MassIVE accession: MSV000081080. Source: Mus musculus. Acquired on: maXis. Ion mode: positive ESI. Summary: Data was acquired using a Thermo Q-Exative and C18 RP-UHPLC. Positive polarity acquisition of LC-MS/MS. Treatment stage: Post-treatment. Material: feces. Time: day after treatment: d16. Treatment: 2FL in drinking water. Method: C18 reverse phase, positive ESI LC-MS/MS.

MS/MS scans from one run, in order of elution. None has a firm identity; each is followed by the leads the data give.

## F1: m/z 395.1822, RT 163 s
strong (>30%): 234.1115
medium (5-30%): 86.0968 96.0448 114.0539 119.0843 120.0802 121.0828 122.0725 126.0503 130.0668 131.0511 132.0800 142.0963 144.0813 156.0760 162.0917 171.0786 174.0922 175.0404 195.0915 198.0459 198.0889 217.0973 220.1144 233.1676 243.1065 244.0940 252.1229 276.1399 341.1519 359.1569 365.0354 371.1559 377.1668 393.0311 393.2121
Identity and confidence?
Low-mass fragments fit 156.0760 C6H10N3O2+, 144.0813 C10H10N+, 132.0800 C9H10N+, 120.0802 C8H10N+, 96.0448 C5H6NO+, 86.0968 C5H12N+. Possible markers: 120.0802 (phenylalanine immonium).

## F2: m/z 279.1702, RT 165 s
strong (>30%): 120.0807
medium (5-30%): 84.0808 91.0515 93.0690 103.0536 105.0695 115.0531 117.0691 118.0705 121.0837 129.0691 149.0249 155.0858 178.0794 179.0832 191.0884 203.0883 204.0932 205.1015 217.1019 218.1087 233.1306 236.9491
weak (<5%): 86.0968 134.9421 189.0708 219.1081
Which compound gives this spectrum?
Tentatively Phenylalanylisoleucine, CCC(C)C(NC(=O)C(N)Cc1ccccc1)C(=O)O or a related isomer (C15H22N2O3, [M+H]+). Class: Carboxylic acids and derivatives. Confidence 0.67.

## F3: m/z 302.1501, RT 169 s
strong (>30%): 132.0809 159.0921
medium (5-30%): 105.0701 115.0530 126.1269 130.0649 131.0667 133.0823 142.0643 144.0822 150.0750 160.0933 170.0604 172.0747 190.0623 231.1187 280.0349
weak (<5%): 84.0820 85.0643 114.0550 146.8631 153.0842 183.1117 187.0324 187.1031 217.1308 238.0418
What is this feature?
Tentatively trp-pro, NC(Cc1c[nH]c2ccccc12)C(=O)N1CCCC1C(=O)O or a related isomer (C16H19N3O3, [M+H]+). A better scan would help confirm this. Confidence 0.55.
Structure candidates for C16H19N3O3 [M+H]+, most likely first: 34% trp-pro, NC(Cc1c[nH]c2ccccc12)C(=O)N1CCCC1C(=O)O | 66% other

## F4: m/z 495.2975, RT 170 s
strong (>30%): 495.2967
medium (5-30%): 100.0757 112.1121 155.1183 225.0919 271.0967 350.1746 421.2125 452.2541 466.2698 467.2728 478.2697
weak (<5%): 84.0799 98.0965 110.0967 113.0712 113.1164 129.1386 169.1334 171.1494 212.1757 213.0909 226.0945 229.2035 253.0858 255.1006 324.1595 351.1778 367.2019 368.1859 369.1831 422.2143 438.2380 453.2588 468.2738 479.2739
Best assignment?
Assigned ions: 466.2698 C27H36N3O4+, 421.2125 C25H29N2O4+, 155.1183 C8H15N2O+. Likely formula C28H38N4O4 ([M+H]+, ion C28H39N4O4+). Class: Macrolactams. Confidence 0.77.
Structure candidates for C28H38N4O4 [M+H]+, most likely first: 17% O=C1CC2NCCCNCCCCN(CCCN1)C(=O)CCc1ccc(O)c(c1)Oc1ccc2cc1 (in silico) | 83% other

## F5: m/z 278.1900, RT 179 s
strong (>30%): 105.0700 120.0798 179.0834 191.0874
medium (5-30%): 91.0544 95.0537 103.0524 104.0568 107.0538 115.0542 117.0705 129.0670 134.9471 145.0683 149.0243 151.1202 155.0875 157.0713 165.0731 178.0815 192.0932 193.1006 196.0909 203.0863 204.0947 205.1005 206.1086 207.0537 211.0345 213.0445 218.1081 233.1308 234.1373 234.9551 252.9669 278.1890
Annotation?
Composition C20H24N+; not identified further.

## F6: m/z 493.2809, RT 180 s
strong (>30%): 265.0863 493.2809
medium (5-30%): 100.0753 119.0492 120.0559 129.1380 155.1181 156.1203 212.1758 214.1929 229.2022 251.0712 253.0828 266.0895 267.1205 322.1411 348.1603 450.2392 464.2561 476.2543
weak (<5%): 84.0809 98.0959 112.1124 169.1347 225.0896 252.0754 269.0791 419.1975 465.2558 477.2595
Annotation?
Peaks explained: 464.2561 C27H34N3O4+, 265.0863 C17H13O3+, 251.0712 C16H11O3+, 229.2022 C11H25N4O+, 155.1181 C8H15N2O+, 119.0492 C8H7O+. Tentatively O=C1C2c3cc(ccc3OC2c2ccc(O)cc2)C2CC(O)=NCCCN1CCCCNCCCN2 or a related isomer (C28H36N4O4, [M+H]+). Confidence 0.51.
Structure candidates for C28H36N4O4 [M+H]+, most likely first: 35% O=C1C2c3cc(ccc3OC2c2ccc(O)cc2)C2CC(O)=NCCCN1CCCCNCCCN2 | 12% O=C1CC2NCCCNCCCCN(CCCN1)C(=O)C=Cc1ccc(O)c(c1)Oc1ccc2cc1 | 11% O=C1CC2NCCCNCCCCN(CCCN1)C(=O)C1c3c(cccc32)OC1c1ccc(O)cc1 | 6% O=C1CC2NCCCCNCCCN(CCCN1)C(=O)C1c3cc2ccc3OC1c1ccc(O)cc1 | 36% other

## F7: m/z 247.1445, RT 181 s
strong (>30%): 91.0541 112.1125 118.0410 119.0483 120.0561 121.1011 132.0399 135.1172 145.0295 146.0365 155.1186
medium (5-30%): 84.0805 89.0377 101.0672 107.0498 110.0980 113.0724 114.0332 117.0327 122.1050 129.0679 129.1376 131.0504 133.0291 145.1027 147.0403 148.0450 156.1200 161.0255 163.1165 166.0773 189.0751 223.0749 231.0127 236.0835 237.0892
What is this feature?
Candidate ion formulas, none certain: C14H19N2O2+, score 0.39. Low-mass fragments fit 135.1172 C10H15+, 121.1011 C9H13+, 112.1125 C7H14N+, 107.0498 C7H7O+, 91.0541 C7H7+, 84.0805 C5H10N+. Possible markers: 91.0541 (benzyl or tropylium).

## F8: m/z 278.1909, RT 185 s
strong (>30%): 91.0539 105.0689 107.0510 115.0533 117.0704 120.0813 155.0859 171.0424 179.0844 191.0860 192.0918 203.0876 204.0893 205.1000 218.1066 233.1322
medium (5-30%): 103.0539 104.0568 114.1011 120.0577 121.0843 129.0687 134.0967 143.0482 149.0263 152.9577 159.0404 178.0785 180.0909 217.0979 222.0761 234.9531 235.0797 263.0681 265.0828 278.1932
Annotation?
Composition C20H24N+; not identified further. A better scan would help confirm this.

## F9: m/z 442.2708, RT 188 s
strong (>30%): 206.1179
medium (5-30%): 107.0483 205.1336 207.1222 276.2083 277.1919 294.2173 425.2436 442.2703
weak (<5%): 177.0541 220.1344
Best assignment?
Main product ions: 206.1179 C12H16NO2+, 205.1336 C12H17N2O+. Likely formula C25H35N3O4 ([M+H]+, ion C25H36N3O4+). Class: Phenols. Confidence 0.85.
Structure candidates for C25H35N3O4 [M+H]+, most likely first: 11% NCCCCN(CCCNC(=O)CCc1ccc(O)cc1)C(=O)CCc1ccc(O)cc1 (in silico) | 5% O=C(CCc1ccc(O)cc1)NCCCCNCCCNC(=O)CCc1ccc(O)cc1 (in silico) | 84% other

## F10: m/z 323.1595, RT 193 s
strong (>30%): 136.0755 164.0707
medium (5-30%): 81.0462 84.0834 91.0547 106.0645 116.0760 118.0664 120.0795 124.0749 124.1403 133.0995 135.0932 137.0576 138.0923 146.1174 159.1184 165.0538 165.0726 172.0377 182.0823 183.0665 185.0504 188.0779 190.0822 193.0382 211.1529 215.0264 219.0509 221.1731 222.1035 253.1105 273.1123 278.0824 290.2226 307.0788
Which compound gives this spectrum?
Fragments: 164.0707 C9H10NO2+, 136.0755 C8H10NO+, 124.0749 C7H10NO+. Likely formula C16H22N2O5 ([M+H]+, ion C16H23N2O5+). Confidence 0.70.

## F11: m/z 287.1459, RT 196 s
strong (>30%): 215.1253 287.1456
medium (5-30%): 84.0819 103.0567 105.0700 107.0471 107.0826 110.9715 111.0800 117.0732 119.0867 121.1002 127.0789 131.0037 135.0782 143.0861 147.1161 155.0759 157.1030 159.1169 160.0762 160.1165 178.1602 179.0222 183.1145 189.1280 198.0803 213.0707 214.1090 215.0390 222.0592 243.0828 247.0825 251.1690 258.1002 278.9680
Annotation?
Assigned ions: 243.0828 C9H16NaO6+, 215.1253 C9H20NaO4+. Best ion formula, uncertain: C12H24NaO6+. Confidence 0.52.

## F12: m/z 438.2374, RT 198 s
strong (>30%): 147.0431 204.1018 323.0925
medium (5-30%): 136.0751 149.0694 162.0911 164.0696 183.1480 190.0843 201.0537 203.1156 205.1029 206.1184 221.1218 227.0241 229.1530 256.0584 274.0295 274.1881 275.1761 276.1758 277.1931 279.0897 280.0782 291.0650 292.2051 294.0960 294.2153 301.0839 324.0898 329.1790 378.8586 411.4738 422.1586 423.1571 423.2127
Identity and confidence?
Fragment formulas: 292.2051 C21H26N+, 275.1761 C16H23N2O2+, 204.1018 C12H14NO2+, 201.0537 C12H9O3+, 162.0911 C10H12NO+, 147.0431 C9H7O2+. [M+H]+ of C25H31N3O4; best candidate, uncertain: Dicoumaroyl Spermidine, O=C(C=Cc1ccc(O)cc1)NCCCCNCCCNC(=O)C=Cc1ccc(O)cc1.

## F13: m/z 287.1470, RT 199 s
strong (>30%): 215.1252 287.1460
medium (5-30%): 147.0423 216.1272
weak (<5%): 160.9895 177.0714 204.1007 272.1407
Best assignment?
Likely formula C12H24O6 ([M+Na]+, ion C12H24NaO6+). A better scan would help confirm this. Confidence 0.80.
Structure candidates for C12H24O6 [M+Na]+, most likely first: 20% 3-[2-[2-(2-propoxyethoxy)ethoxy]ethoxy]propanoic acid, CCCOCCOCCOCCOCCC(=O)O | 3% CC(O)COC(C)COC(C)COC(C)C(=O)O (in silico) | 3% CC(C)OCCOCCOCCOCCC(=O)O | 74% other

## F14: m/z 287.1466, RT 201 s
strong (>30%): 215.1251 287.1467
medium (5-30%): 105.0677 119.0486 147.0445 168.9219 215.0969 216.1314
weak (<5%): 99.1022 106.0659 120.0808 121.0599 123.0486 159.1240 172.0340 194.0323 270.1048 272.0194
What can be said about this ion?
Likely formula C12H24O6 ([M+Na]+, ion C12H24NaO6+). Class: Carboxylic acids and derivatives. A better scan would help confirm this. Confidence 0.89.
Structure candidates for C12H24O6 [M+Na]+, most likely first: 23% 3-[2-[2-(2-propoxyethoxy)ethoxy]ethoxy]propanoic acid, CCCOCCOCCOCCOCCC(=O)O | 4% CC(O)COC(C)COC(C)COC(C)C(=O)O (in silico) | 3% CC(C)OCCOCCOCCOCCC(=O)O | 70% other

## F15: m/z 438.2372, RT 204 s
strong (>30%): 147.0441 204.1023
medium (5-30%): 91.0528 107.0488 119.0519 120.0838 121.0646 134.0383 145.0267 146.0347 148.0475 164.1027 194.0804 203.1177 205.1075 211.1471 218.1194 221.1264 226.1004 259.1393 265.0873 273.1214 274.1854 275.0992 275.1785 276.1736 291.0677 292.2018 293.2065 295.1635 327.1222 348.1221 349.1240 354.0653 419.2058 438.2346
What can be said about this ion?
Assigned ions: 292.2018 C16H26N3O2+, 276.1736 C20H22N+, 275.1785 C21H23+, 204.1023 C12H14NO2+, 147.0441 C9H7O2+, 146.0347 C7H4N3O+. Best ion formula, uncertain: C25H32N3O4+. Confidence 0.52.
Structure candidates for C25H31N3O4 [M+H]+, most likely first: 32% Dicoumaroyl Spermidine, O=C(C=Cc1ccc(O)cc1)NCCCCNCCCNC(=O)C=Cc1ccc(O)cc1 | 8% O=C1CC(c2ccc(O)cc2)NCCCN(C(=O)C=Cc2ccc(O)cc2)CCCCN1 | 60% other
